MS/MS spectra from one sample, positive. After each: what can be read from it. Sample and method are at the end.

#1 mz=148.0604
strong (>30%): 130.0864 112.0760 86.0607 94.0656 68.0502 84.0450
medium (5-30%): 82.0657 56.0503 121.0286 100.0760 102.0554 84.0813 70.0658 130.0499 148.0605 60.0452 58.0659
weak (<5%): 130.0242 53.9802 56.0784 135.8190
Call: The ion is C5H10NO4+. Possibly formed in the source. The spectrum may be mixed. Retention 12.0 min. CE 35.

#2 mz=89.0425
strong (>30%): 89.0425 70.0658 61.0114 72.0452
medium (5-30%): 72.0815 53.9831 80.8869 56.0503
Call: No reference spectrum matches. Formula: undetermined. Mass differences fit C2H4 to 61.0114. The spectrum may be mixed. Retention 12.0 min. CE 35.

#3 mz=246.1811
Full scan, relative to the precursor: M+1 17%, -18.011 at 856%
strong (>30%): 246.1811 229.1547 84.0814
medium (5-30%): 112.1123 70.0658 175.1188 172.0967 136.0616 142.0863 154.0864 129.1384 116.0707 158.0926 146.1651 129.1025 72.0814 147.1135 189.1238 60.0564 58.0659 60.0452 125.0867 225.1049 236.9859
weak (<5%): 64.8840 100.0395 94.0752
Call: [M+H]+ of C11H23N3O3; a weak lead is N8-succinylspermidine, NCCCNCCCCNC(=O)CCC(=O)O or something close to it. Estimated probability 0.51. Retention 12.0 min. CE 35.
Structure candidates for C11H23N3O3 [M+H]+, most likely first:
  45% N8-succinylspermidine, NCCCNCCCCNC(=O)CCC(=O)O
  4% 4-[4-aminobutyl(3-aminopropyl)amino]-4-oxobutanoic acid, NCCCCN(CCCN)C(=O)CCC(=O)O
  51% other
Fragment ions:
  58.0659 = C3H8N+ (loss of C8H16N2O3)
  60.0452 = C2H6NO+ (loss of C9H18N2O2)
  70.0658 = C4H8N+ (loss of C7H16N2O3)
  72.0814 = C4H10N+ (loss of C7H14N2O3)
  84.0814 = C5H10N+ (loss of C6H14N2O3)
  100.0395 = C4H6NO2+ (loss of C7H18N2O)
  112.1123 = C7H14N+ (loss of C4H10N2O3)
  116.0707 = C5H10NO2+ (loss of C6H14N2O)
  129.1025 = C6H13N2O+ (loss of C5H11NO2)
  129.1384 = C7H17N2+ (loss of C4H7NO3)
  142.0863 = C7H12NO2+ (loss of C4H12N2O)
  146.1651 = C7H20N3+ (loss of C4H4O3)
  147.1135 = C6H15N2O2+ (loss of C5H9NO)
  154.0864 = C8H12NO2+ (loss of C3H12N2O)
  158.0926 = C6H12N3O2+ (loss of C5H12O)
  172.0967 = C8H14NO3+ (loss of C3H10N2)
  189.1238 = C8H17N2O3+ (loss of C3H7N)
  229.1547 = C11H21N2O3+ (loss of NH3)
  246.1811 = C11H24N3O3+ (precursor)

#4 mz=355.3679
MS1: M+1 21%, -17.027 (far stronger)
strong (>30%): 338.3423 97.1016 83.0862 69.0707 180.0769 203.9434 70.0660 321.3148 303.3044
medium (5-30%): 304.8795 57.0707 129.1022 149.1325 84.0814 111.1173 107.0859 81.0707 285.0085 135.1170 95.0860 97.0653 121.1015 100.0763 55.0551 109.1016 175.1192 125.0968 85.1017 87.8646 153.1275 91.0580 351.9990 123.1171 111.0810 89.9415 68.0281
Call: Ion C22H47N2O+, likely [M+NH4]+ of C22H43NO; structure open. Estimated probability 0.79. Retention 12.0 min. CE 35.
Fragment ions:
  55.0551 = C4H7+
  57.0707 = C4H9+
  69.0707 = C5H9+
  70.0660 = C4H8N+
  81.0707 = C6H9+
  83.0862 = C6H11+
  84.0814 = C5H10N+
  85.1017 = C6H13+
  95.0860 = C7H11+
  97.0653 = C6H9O+
  97.1016 = C7H13+
  100.0763 = C5H10NO+
  107.0859 = C8H11+
  109.1016 = C8H13+
  111.0810 = C7H11O+
  111.1173 = C8H15+
  121.1015 = C9H13+
  123.1171 = C9H15+
  125.0968 = C8H13O+
  129.1022 = C6H13N2O+
  135.1170 = C10H15+
  149.1325 = C11H17+
  153.1275 = C10H17O+
  338.3423 = C22H44NO+ (loss of NH3)

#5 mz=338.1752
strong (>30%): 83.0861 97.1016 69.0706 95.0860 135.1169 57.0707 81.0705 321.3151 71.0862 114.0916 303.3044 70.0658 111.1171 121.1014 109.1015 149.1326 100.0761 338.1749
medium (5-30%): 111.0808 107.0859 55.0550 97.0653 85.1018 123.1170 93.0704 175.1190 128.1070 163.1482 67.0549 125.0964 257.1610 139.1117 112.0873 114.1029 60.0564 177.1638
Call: Best ion formula, uncertain: C12H25N4O7+. What was isolated is the M+1 isotope of that ion. Estimated probability 0.57. The spectrum may be mixed. Retention 12.0 min. CE 35.

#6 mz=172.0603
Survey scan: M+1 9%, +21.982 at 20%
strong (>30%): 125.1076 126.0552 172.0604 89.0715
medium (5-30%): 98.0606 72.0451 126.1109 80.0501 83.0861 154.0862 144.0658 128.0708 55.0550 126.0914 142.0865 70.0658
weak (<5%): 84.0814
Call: Best ion formula, uncertain: C7H10NO4+. Retention 12.1 min. CE 35.

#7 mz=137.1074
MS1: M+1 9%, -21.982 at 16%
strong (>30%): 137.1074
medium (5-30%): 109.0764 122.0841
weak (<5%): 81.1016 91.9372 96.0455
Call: Ion C8H13N2+, likely [M+H]+ of C8H12N2; structure open. Estimated probability 0.83. Retention 12.0 min. CE 35.
Structure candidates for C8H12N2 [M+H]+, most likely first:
  41% 2-ethyl-3,5-dimethylpyrazine, CCc1ncc(C)nc1C
  10% 3-Ethyl-2,5-dimethylpyrazine, CCc1nc(C)cnc1C
  8% 2,5-diethylpyrazine, CCc1cnc(CC)cn1
  41% other
Fragment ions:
  109.0764 = C6H9N2+ (loss of C2H4)
  122.0841 = C7H10N2+•
  137.1074 = C8H13N2+ (precursor)

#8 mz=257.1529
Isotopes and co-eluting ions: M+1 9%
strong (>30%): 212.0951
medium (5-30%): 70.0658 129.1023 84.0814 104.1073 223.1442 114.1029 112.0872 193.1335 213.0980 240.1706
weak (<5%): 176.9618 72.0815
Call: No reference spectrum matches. Formula: undetermined. Mass differences fit C2H7N to 212.0951. Low-mass fragments fit 114.1029 C5H12N3+, 112.0872 C5H10N3+, 104.1073 C5H14NO+, 84.0814 C5H10N+. Retention 12.0 min. CE 35.

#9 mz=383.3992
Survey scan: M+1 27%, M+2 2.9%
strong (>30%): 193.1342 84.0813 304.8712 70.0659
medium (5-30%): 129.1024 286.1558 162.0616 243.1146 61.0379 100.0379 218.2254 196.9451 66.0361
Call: Best ion formula, uncertain: C24H51N2O+. Another ion of the same compound would help confirm this. Some main peaks are unassigned, so the spectrum may be mixed. Retention 12.1 min. CE 35.

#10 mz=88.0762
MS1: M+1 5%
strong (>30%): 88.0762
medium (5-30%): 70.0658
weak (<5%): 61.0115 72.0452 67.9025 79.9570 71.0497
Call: Ion C4H10NO+, likely [M+H]+ of C4H9NO; structure open. Estimated probability 0.79. Retention 12.0 min. CE 35.
Fragment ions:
  70.0658 = C4H8N+ (loss of H2O)
  71.0497 = C4H7O+ (loss of NH3)
  72.0452 = C3H6NO+ (loss of CH4)
  88.0762 = C4H10NO+ (precursor)

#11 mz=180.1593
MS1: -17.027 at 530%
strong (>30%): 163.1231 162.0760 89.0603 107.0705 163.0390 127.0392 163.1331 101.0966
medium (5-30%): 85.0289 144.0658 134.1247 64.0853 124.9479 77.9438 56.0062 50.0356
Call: Best ion formula, uncertain: C8H22NO3+. Some main peaks are unassigned, so the spectrum may be mixed. Retention 12.0 min. CE 35.

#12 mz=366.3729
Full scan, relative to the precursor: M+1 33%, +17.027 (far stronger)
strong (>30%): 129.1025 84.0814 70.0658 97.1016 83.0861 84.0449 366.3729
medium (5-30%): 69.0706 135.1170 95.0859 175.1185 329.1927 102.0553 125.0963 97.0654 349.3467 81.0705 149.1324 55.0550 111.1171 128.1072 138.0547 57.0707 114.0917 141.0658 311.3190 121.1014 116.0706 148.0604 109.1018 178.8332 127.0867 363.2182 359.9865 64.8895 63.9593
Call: Best ion formula, uncertain: C24H48NO+. Estimated probability 0.77. Retention 12.0 min. CE 35.
Fragment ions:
  55.0550 = C4H7+
  57.0707 = C4H9+
  69.0706 = C5H9+
  70.0658 = C4H8N+
  81.0705 = C6H9+
  83.0861 = C6H11+
  84.0449 = C4H6NO+
  84.0814 = C5H10N+
  95.0859 = C7H11+
  97.0654 = C6H9O+
  97.1016 = C7H13+
  109.1018 = C8H13+
  111.1171 = C8H15+
  114.0917 = C6H12NO+
  121.1014 = C9H13+
  125.0963 = C8H13O+
  128.1072 = C7H14NO+
  135.1170 = C10H15+
  149.1324 = C11H17+
  349.3467 = C24H45O+ (loss of NH3)
  366.3729 = C24H48NO+ (precursor)

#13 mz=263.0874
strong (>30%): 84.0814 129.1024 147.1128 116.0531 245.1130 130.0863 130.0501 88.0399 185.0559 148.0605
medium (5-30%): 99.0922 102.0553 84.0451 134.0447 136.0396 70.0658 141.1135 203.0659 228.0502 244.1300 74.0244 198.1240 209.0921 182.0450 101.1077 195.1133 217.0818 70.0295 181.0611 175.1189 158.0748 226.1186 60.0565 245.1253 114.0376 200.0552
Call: Likely Asp-Glu, NC(CC(=O)O)C(=O)NC(CCC(=O)O)C(=O)O or a close isomer (C9H14N2O7, [M+H]+). Class: Carboxylic acids and derivatives. Estimated probability 0.71. The spectrum may be mixed. Retention 12.0 min. CE 35.
Structure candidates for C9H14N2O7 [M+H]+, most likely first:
  13% Asp-Glu, NC(CC(=O)O)C(=O)NC(CCC(=O)O)C(=O)O
  87% other
Fragment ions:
  70.0295 = C3H4NO+ (loss of C6H11NO6)
  70.0658 = C4H8N+ (loss of C5H7NO7)
  74.0244 = C2H4NO2+ (loss of C7H11NO5)
  84.0451 = C4H6NO+ (loss of C5H9NO6)
  84.0814 = C5H10N+ (loss of C4H5NO7)
  88.0399 = C3H6NO2+ (loss of C6H9NO5)
  99.0922 = C5H11N2+ (loss of C4H4O7)
  101.1077 = C5H13N2+ (loss of C4H2O7)
  102.0553 = C4H8NO2+ (loss of C5H7NO5)
  129.1024 = C6H13N2O+ (loss of C3H2O6)
  130.0501 = C5H8NO3+ (loss of C4H7NO4)
  130.0863 = C6H12NO2+ (loss of C3H3NO5)
  134.0447 = C4H8NO4+ (loss of C5H7NO3)
  136.0396 = C7H6NO2+ (loss of C2H9NO5)
  147.1128 = C6H15N2O2+ (loss of C3O5)
  148.0605 = C5H10NO4+ (loss of C4H5NO3)
  181.0611 = C8H9N2O3+ (loss of CH6O4)
  182.0450 = C8H8NO4+ (loss of CH7NO3)
  185.0559 = C7H9N2O4+ (loss of C2H6O3)
  200.0552 = C8H10NO5+ (loss of CH5NO2)
  203.0659 = C7H11N2O5+ (loss of C2H4O2)
  217.0818 = C8H13N2O5+ (loss of CH2O2)
  228.0502 = C9H10NO6+ (loss of H2O + NH3)

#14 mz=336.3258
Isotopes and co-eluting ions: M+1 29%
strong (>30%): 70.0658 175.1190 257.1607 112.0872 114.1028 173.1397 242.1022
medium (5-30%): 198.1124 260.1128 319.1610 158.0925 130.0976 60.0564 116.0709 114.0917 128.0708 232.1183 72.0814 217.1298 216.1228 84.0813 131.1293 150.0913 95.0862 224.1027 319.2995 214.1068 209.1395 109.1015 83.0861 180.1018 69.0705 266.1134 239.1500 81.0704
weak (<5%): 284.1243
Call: Best ion formula, uncertain: C22H42NO+. This spectrum alone may not be enough to confirm it. Some main peaks are unassigned, so the spectrum may be mixed. Retention 12.0 min. CE 35.

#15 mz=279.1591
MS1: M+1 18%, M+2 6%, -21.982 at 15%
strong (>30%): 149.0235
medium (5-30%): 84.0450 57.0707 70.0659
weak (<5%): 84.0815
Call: [M+H]+ of C16H22O4; a weak lead is Dibutyl phthalate, CCCCOC(=O)c1ccccc1C(=O)OCCCC or something close to it. Class: Benzene and substituted derivatives. Estimated probability 0.63. Retention 12.0 min. CE 35.
Structure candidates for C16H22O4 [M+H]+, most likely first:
  43% Dibutyl phthalate, CCCCOC(=O)c1ccccc1C(=O)OCCCC
  15% Diisobutyl phthalate, CC(C)COC(=O)c1ccccc1C(=O)OCC(C)C
  6% MEHP, CCCCC(CC)COC(=O)c1ccccc1C(=O)O
  6% Octyl hydrogen phthalate, CCCCCCCCOC(=O)c1ccccc1C(=O)O
  30% other
Fragment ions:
  57.0707 = C4H9+
  149.0235 = C8H5O3+ (loss of C8H18O)

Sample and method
Species: Bacteroides thetaiotaomicron
Mass spectrometer: Thermo Q-Exactive HF
Study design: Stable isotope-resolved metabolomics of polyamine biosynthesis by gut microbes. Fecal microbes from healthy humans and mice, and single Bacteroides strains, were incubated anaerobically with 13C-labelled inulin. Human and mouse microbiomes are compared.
Material: microbial cells
Strain: ATCC 29148
Treatment: 13C-labelled inulin tracer
Time: 24 h
Method: HILIC-HRMS
Title: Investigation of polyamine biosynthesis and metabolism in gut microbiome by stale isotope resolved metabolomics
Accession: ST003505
